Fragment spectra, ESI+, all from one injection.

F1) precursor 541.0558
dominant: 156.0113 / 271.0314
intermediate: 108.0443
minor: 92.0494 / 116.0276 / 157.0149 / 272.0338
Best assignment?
The ion at 271.0314 would be the monomer if this is a proton-bound dimer. Low-mass fragments fit 108.0443 C6H6NO+, 92.0494 C6H6N+. No confident formula. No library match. Elutes at 115 s.

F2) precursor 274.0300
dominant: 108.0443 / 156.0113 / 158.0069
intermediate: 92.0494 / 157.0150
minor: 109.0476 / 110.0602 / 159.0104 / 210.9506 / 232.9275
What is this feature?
Low-mass fragments fit 108.0443 C6H6NO+, 92.0494 C6H6N+. No confident formula. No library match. Elutes at 116 s.

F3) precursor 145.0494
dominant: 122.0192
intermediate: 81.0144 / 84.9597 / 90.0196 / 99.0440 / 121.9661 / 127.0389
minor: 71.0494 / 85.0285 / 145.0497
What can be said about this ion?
Tentative composition C6H9O4+. Much of the strong signal is not assigned to this ion. Elutes at 119 s.

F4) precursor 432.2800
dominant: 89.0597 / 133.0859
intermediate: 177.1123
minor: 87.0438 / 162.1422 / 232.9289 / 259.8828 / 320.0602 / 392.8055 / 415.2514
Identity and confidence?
[M+NH4]+ of C18H38O10, probably Nonaethylene glycol, OCCOCCOCCOCCOCCOCCOCCOCCOCCO. Class: Organooxygen compounds. Elutes at 119 s.
Structure candidates for C18H38O10 [M+NH4]+, most likely first: Nonaethylene glycol, OCCOCCOCCOCCOCCOCCOCCOCCOCCO 87% | none of these 13%
Peak formulas, by exact mass: 87.0438 = C4H7O2+ | 89.0597 = C4H9O2+ (*CCOCCO) | 133.0859 = C6H13O3+ (*CCOCCOCCO) | 177.1123 = C8H17O4+ (*CCOCCOCCOCCO)

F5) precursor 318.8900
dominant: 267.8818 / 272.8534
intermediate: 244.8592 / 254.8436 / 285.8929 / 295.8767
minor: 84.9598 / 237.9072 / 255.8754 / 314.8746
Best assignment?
Reads as inorganic or metal-containing ion. Elutes at 121 s.

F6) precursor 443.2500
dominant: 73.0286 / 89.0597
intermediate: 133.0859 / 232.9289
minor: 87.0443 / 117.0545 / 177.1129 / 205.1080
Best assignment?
Tentative composition C20H35N4O7+. A better scan would help confirm this. Elutes at 122 s.
Peak formulas, by exact mass: 73.0286 = C3H5O2+ | 87.0443 = C4H7O2+ | 89.0597 = C4H9O2+ | 117.0545 = C5H9O3+ | 133.0859 = C6H13O3+

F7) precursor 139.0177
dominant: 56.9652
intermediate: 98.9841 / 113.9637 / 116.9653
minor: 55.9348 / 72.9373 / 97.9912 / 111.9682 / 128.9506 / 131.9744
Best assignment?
Reads as inorganic or metal-containing ion. Elutes at 122 s.

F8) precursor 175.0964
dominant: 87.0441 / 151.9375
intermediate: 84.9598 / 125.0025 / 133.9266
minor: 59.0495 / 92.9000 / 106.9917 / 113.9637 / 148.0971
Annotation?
Ion C8H15O4+, likely [M+H]+ of C8H14O4; structure open. Much of the strong signal is not assigned to this ion. Elutes at 124 s.

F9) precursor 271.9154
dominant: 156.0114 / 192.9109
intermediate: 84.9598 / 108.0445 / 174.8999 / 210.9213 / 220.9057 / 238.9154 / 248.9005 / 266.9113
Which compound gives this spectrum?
Reads as inorganic or metal-containing ion. Elutes at 124 s.

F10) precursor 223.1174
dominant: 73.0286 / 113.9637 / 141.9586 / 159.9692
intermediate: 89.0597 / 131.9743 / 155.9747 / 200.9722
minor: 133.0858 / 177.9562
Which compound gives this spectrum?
Ion C9H19O6+, likely [M+H]+ of C9H18O6; structure open. Much of the strong signal is not assigned to this ion. Elutes at 125 s.

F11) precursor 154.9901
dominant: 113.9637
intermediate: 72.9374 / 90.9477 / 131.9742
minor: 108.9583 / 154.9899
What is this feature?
Reads as inorganic or metal-containing ion. Elutes at 125 s.

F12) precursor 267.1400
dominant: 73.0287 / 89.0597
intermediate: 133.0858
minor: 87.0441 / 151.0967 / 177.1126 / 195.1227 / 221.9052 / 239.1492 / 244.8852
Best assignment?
Low-mass fragments fit 89.0597 C4H9O2+, 87.0441 C4H7O2+, 73.0287 C3H5O2+. Often a marker: 89.0597 (polyethylene glycol unit); isomers are possible. No confident formula. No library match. Elutes at 125 s.

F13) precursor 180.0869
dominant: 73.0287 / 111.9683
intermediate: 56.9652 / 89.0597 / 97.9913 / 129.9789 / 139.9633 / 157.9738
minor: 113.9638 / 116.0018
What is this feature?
Tentative composition C6H14NO5+. A better scan would help confirm this. Much of the strong signal is not assigned to this ion. Elutes at 126 s.

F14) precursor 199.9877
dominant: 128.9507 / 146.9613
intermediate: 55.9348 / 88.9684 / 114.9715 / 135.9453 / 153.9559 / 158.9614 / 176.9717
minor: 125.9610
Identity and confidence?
Reads as inorganic or metal-containing ion. Elutes at 127 s.

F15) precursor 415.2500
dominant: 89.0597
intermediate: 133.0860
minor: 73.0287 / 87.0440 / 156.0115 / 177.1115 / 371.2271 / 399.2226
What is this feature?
Low-mass fragments fit 133.0860 C6H13O3+, 89.0597 C4H9O2+, 87.0440 C4H7O2+, 73.0287 C3H5O2+. Often a marker: 133.0860 (polyethylene glycol unit), 89.0597 (polyethylene glycol unit); isomers are possible. No confident formula. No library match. Elutes at 127 s.

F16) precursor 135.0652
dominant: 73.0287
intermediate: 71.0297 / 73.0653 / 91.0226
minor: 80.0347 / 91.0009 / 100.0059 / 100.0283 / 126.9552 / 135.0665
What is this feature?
Tentative composition C5H11O4+. Elutes at 127 s.
Peak formulas, by exact mass: 73.0287 = C3H5O2+ loss of C2H6O2 | 73.0653 = C4H9O+ loss of CH2O3 | 135.0665 = precursor

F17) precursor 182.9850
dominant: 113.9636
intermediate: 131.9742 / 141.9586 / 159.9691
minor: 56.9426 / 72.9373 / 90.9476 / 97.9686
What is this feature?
Reads as inorganic or metal-containing ion. Elutes at 128 s.

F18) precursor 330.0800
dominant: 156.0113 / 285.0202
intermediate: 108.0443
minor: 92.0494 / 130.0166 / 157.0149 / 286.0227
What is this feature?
Low-mass fragments fit 108.0443 C6H6NO+, 92.0494 C6H6N+. No confident formula. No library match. Elutes at 129 s.

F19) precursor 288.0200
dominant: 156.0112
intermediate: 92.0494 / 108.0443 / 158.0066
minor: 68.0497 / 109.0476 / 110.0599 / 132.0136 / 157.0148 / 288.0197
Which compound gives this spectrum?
[M+H]+ of C10H10ClN3O3S; best candidate, uncertain: Cc1onc(NS(=O)(=O)c2ccc(N)cc2)c1Cl. Elutes at 129 s.
Structure candidates for C10H10ClN3O3S [M+H]+, most likely first: Cc1onc(NS(=O)(=O)c2ccc(N)cc2)c1Cl 67% | none of these 33%
Peak formulas, by exact mass: 92.0494 = C6H6N+ | 108.0443 = C6H6NO+ | 156.0112 = C6H6NO2S+ | 288.0197 = precursor

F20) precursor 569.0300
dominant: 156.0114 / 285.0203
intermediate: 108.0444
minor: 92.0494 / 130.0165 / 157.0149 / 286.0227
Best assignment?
The ion at 285.0203 would be the monomer if this is a proton-bound dimer. Low-mass fragments fit 108.0444 C6H6NO+, 92.0494 C6H6N+. No confident formula. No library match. Elutes at 130 s.

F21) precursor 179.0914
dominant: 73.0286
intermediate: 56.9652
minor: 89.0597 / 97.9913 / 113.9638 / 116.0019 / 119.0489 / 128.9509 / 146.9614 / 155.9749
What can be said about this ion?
Tentative composition C7H15O5+. Elutes at 131 s.
Structure candidates for C7H14O5 [M+H]+, most likely first: 2-[2-(2-hydroxyethoxy)ethoxy]ethyl formate, O=COCCOCCOCCO 40% | none of these 60%
Peak formulas, by exact mass: 73.0286 = C3H5O2+ | 89.0597 = C4H9O2+ loss of C3H6O3

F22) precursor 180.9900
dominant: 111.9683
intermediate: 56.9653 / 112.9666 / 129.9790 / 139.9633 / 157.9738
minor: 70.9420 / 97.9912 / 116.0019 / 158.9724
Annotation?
Reads as inorganic or metal-containing ion. Elutes at 132 s.

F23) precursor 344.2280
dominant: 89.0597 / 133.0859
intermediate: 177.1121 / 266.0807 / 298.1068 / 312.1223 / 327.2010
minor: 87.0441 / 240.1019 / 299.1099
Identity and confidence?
[M+NH4]+ of C14H30O8; best candidate, uncertain: heptaethylene glycol, OCCOCCOCCOCCOCCOCCOCCO. A better scan would help confirm this. Elutes at 134 s.
Structure candidates for C14H30O8 [M+NH4]+, most likely first: heptaethylene glycol, OCCOCCOCCOCCOCCOCCOCCO 51% | none of these 49%
Peak formulas, by exact mass: 87.0441 = C4H7O2+ | 89.0597 = C4H9O2+ | 133.0859 = C6H13O3+ | 177.1121 = C8H17O4+ | 327.2010 = C14H31O8+ loss of NH3

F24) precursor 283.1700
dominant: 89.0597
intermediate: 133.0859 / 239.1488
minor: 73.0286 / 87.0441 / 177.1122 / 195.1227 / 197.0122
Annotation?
Low-mass fragments fit 133.0859 C6H13O3+, 89.0597 C4H9O2+, 87.0441 C4H7O2+, 73.0286 C3H5O2+. Often a marker: 133.0859 (polyethylene glycol unit), 89.0597 (polyethylene glycol unit); isomers are possible. No confident formula. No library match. Elutes at 134 s.

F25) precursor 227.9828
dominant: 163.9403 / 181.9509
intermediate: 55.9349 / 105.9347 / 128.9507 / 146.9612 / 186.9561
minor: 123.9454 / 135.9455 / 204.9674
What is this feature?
Reads as inorganic or metal-containing ion. Elutes at 135 s.

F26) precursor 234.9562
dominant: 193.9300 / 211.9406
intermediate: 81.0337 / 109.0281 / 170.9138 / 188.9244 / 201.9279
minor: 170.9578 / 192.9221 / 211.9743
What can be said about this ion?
Reads as inorganic or metal-containing ion. Elutes at 136 s.

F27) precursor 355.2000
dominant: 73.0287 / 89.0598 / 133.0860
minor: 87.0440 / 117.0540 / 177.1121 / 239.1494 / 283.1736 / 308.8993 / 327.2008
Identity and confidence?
Low-mass fragments fit 133.0860 C6H13O3+, 89.0598 C4H9O2+, 73.0287 C3H5O2+. Often a marker: 133.0860 (polyethylene glycol unit), 89.0598 (polyethylene glycol unit); isomers are possible. Ranked ion formulas (unconfirmed): C17H33NaO4P+ 0.24. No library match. Elutes at 136 s.

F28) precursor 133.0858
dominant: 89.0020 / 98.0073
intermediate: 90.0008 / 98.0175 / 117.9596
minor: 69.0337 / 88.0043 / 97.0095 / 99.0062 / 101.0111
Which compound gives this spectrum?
Tentative composition C6H13O3+. May be an in-source fragment. Much of the strong signal is not assigned to this ion. Elutes at 137 s.

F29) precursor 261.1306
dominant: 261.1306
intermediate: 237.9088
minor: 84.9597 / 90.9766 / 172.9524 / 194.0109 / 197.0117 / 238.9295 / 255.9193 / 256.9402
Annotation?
Ion formula C10H22NaO6+; adduct and structure open. This ion alone may not settle the call. Elutes at 138 s.

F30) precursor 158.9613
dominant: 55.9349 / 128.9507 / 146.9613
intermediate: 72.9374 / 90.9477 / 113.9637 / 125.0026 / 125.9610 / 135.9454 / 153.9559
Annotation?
Reads as inorganic or metal-containing ion. Elutes at 140 s.

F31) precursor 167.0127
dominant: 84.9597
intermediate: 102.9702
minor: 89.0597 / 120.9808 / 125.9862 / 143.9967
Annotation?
Reads as inorganic or metal-containing ion. Elutes at 141 s.

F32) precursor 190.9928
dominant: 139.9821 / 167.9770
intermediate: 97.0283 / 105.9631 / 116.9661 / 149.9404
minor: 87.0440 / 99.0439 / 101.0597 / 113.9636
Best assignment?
Reads as inorganic or metal-containing ion. A better scan would help confirm this. Elutes at 142 s.

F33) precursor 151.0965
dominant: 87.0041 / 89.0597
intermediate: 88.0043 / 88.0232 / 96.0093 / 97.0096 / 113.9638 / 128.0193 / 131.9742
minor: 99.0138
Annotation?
Ion formula C6H15O4+; adduct and structure open. Much of the strong signal is not assigned to this ion. Elutes at 142 s.

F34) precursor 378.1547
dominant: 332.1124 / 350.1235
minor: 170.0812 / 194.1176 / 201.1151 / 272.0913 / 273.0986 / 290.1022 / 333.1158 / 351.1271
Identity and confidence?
Tentative composition C19H24NO7+. Elutes at 143 s.
Peak formulas, by exact mass: 194.1176 = C11H16NO2+ | 272.0913 = C15H14NO4+ | 290.1022 = C15H16NO5+ loss of C4H8O2 | 332.1124 = C17H18NO6+ loss of C2H6O | 350.1235 = C17H20NO7+ loss of C2H4

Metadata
Instrument: Q Exactive
Preparation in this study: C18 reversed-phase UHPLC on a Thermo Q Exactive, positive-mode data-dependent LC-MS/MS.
Material: standard mix
Method: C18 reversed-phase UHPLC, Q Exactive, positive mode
Run type: standard
Data set: EMP 500 Metabolomics
Tags: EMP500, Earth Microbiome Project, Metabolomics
